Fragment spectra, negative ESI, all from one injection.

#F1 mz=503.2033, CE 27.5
72.0090 7 C2H2NO2-
74.0247 8 C2H4NO2-
116.0506 32 C8H6N-
135.0451 7 C8H7O2-
142.0662 10 C10H8N-
159.0926 7 C10H11N2-
161.0242 7 C9H5O3-
179.0347 10 C9H7O4-
203.0824 100 C11H11N2O2-
281.0663 8
Result: Ion formula probably C25H31N2O9-. Estimated probability 0.51.

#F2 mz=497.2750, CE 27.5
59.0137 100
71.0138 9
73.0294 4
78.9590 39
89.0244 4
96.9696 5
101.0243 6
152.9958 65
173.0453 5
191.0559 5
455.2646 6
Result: Ion formula probably C26H41O9-.

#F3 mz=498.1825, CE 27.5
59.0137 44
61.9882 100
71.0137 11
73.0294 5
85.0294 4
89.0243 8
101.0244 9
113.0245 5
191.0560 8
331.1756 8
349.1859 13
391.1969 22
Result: Fragments with one fitting formula: 113.0245 C5H5O3-, 101.0244 C4H5O3-, 89.0243 C3H5O3-, 71.0137 C3H3O2-, 59.0137 C2H3O2-.

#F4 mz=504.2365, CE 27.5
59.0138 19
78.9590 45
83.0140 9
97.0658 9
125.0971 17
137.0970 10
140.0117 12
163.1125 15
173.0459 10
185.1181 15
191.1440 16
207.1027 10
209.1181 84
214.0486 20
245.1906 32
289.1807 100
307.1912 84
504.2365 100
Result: Fragments with one fitting formula: 173.0459 C7H9O5-, 125.0971 C8H13O-, 97.0658 C6H9O-, 83.0140 C4H3O2-, 59.0138 C2H3O2-.

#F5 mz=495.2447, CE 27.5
59.0137 8 C2H3O2-
61.9883 7
71.0138 5 C3H3O2-
83.0502 5 C5H7O-
101.0244 4 C4H5O3-
209.1181 100 C12H17O3-
210.1217 4
227.1288 17 C12H19O4-
253.0928 14 C9H17O8-
Result: Ion formula probably C22H39O12-. Estimated probability 0.66.

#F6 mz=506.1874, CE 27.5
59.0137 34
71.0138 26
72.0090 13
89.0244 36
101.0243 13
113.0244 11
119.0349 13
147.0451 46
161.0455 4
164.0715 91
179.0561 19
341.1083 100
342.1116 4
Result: Fragments with one fitting formula: 113.0244 C5H5O3-, 101.0243 C4H5O3-, 89.0244 C3H5O3-, 72.0090 C2H2NO2-, 71.0138 C3H3O2-, 59.0137 C2H3O2-. Commonly read as 89.0244 (lactate), though other structures fit.

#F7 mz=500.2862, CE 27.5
59.0138 100 C2H3O2-
61.9883 5
71.0139 6 C3H3O2-
71.0502 11 C4H7O-
97.0660 6 C6H9O-
113.0969 5 C7H13O-
115.0763 7 C6H11O2-
140.1081 19 C8H14NO-
173.0453 5 C7H9O5-
185.1184 7 C10H17O3-
191.0558 5 C7H11O6-
195.1389 7 C12H19O2-
210.1497 7 C12H20NO2-
243.1237 10 C12H19O5-
245.1398 8 C12H21O5-
315.1810 31 C16H27O6- (loss of C9H15NO3)
340.2120 8
500.2864 60 C25H42NO9- (precursor)
Result: C25H42NO9-; most likely C25H43NO9 as [M-H]-. No structure assigned. Estimated probability 0.76.

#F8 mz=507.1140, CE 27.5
59.0137 100 C2H3O2-
71.0138 12 C3H3O2-
73.0294 5 C3H5O2-
85.0294 8 C4H5O2-
93.0345 23 C6H5O-
101.0244 10 C4H5O3-
109.0294 40 C6H5O2-
113.0244 5 C5H5O3-
121.0294 17 C7H5O2-
135.0087 13
173.0454 5 C7H9O5-
215.0709 16
241.0504 6 C14H9O4-
333.1916 9
421.1134 7
447.2592 5
463.1240 52
489.2711 4
Result: Ion formula probably C23H23O13-. Estimated probability 0.83.

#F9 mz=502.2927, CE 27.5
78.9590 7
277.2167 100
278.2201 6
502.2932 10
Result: C25H45NO7P-; most likely C25H46NO7P as [M-H]-. No structure assigned.

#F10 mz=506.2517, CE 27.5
59.0137 20 C2H3O2-
78.9590 29 O3P-
83.0137 12 C4H3O2-
125.0971 11 C8H13O-
139.1123 7 C9H15O-
140.0118 11 C2H7NO4P-
163.1130 9 C11H15O-
165.1283 22 C11H17O-
167.1075 7 C10H15O2-
173.0451 12 C7H9O5-
191.0559 21 C7H11O6-
209.1180 81 C12H17O3-
214.0482 14 C5H13NO6P-
247.2062 16
291.1962 100
292.1992 8
309.2068 88
506.2517 92 C23H41NO9P- (precursor)
Result: Composition C23H41NO9P-; not identified further. Class: Glycerophospholipids. Estimated probability 0.96.

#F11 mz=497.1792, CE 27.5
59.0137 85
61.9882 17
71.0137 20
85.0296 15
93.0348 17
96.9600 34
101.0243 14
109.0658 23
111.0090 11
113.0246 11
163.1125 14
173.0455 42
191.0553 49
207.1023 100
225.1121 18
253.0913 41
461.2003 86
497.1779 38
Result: Fragments with one fitting formula: 113.0246 C5H5O3-, 111.0090 C5H3O3-, 109.0658 C7H9O-, 101.0243 C4H5O3-, 93.0348 C6H5O-, 85.0296 C4H5O2-, 71.0137 C3H3O2-, 59.0137 C2H3O2-. Commonly read as 93.0348 (phenolate), though other structures fit.

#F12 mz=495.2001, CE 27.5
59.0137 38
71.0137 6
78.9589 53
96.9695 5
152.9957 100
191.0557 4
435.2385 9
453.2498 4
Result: Fragments with one fitting formula: 71.0137 C3H3O2-, 59.0137 C2H3O2-.

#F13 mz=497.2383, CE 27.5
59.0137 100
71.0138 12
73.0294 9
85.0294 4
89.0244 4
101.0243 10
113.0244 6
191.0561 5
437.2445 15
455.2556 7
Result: Fragments with one fitting formula: 113.0244 C5H5O3-, 101.0243 C4H5O3-, 73.0294 C3H5O2-, 71.0138 C3H3O2-, 59.0137 C2H3O2-.

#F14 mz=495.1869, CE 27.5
59.0137 47 C2H3O2-
61.9883 7
71.0138 18 C3H3O2-
73.0294 10 C3H5O2-
93.0345 35 C6H5O-
101.0244 13 C4H5O3-
111.0451 8 C6H7O2-
113.0243 7 C5H5O3-
121.0294 32 C7H5O2-
137.0243 10 C7H5O3-
155.0349 11 C7H7O4-
155.1077 19 C9H15O2-
173.0453 100 C7H9O5-
199.0973 9 C10H15O4-
217.1075 6
321.1339 17
373.1496 22
495.1868 24 C24H31O11- (precursor)
Result: Ion formula probably C24H31O11-. Estimated probability 0.83.

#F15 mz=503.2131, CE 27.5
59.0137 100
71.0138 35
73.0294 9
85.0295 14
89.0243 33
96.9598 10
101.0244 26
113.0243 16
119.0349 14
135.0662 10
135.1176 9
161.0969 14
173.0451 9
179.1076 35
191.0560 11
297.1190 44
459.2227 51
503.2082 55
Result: Mass differences fit C12H20O10 to 179.1076. Fragments with one fitting formula: 113.0243 C5H5O3-, 101.0244 C4H5O3-, 89.0243 C3H5O3-, 85.0295 C4H5O2-, 73.0294 C3H5O2-, 71.0138 C3H3O2-, 59.0137 C2H3O2-. Commonly read as 113.0243 (hexuronic acid or hexose fragment), 89.0243 (lactate), though other structures fit.

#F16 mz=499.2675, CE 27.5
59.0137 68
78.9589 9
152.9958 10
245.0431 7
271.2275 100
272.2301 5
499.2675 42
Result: Composition C22H44O10P-; not identified further.

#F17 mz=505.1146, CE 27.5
78.9590 5
121.0295 100 C7H5O2-
245.0432 4
313.0712 5
417.0973 8
505.1138 10 C27H21O10- (precursor)
Result: Ion formula probably C27H21O10-. Estimated probability 0.66.

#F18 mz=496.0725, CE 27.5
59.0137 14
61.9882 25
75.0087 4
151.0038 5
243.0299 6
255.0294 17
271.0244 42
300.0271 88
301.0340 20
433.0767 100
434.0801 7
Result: Fragments with one fitting formula: 59.0137 C2H3O2-.

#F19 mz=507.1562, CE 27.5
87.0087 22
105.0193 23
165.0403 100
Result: Fragments with one fitting formula: 105.0193 C3H5O4-, 87.0087 C3H3O3-.

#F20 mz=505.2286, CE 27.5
59.0137 17 C2H3O2-
71.0137 4 C3H3O2-
93.0346 5 C6H5O-
101.0244 5 C4H5O3-
173.0452 7 C7H9O5-
191.0558 7 C7H11O6-
197.1180 5 C11H17O3-
209.1180 100 C12H17O3-
210.1213 4
253.0926 12 C9H17O8-
309.2070 5 C18H29O4- (loss of C5H8O8)
Result: Ion formula probably C23H37O12-. Estimated probability 0.64.

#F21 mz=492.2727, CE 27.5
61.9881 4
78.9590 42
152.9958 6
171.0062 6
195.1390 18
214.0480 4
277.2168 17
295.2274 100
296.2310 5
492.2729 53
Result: Composition C23H43NO8P-; not identified further.

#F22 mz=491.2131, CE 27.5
59.0138 54 C2H3O2-
71.0138 26 C3H3O2-
73.0294 17 C3H5O2-
83.0139 6 C4H3O2-
85.0294 11 C4H5O2-
87.0088 5 C3H3O3-
89.0244 9 C3H5O3-
99.0087 11 C4H3O3-
101.0244 18 C4H5O3-
113.0248 7 C5H5O3-
155.1440 12 C10H19O-
191.0558 4 C7H11O6-
199.1340 16 C11H19O3-
387.2028 8 C19H31O8- (loss of C3H4O4)
405.2117 16
447.2229 100
448.2263 8
449.2744 7
Result: C22H35O12-; most likely C22H36O12 as [M-H]-. No structure assigned. Class: Prenol lipids. Estimated probability 0.95.

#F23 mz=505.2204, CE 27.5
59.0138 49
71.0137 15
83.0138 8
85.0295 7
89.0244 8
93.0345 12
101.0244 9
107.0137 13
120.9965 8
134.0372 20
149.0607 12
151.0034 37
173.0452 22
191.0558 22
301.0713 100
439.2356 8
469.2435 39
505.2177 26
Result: Fragments with one fitting formula: 101.0244 C4H5O3-, 93.0345 C6H5O-, 89.0244 C3H5O3-, 85.0295 C4H5O2-, 83.0138 C4H3O2-, 71.0137 C3H3O2-, 59.0138 C2H3O2-.

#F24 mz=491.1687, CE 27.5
59.0137 100 C2H3O2-
71.0138 16 C3H3O2-
73.0294 16 C3H5O2-
83.0138 5 C4H3O2-
85.0294 5 C4H5O2-
89.0243 7 C3H5O3-
96.9599 4
101.0243 17 C4H5O3-
113.0244 11 C5H5O3-
149.0455 4 C5H9O5-
161.0453 8 C6H9O5-
431.2719 6
Result: Ion formula probably C22H32ClO10-. Estimated probability 0.51.

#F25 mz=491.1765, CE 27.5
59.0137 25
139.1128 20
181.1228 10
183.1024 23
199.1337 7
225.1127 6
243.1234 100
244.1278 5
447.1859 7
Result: C21H31O13-; most likely C21H32O13 as [M-H]-. No structure assigned.

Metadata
Study organism: Calystegia hederacea
Mass spectrometer: Q Exactive
Study: Reference metabolome of Calystegia hederacea, several tissues, redundant spectra removed
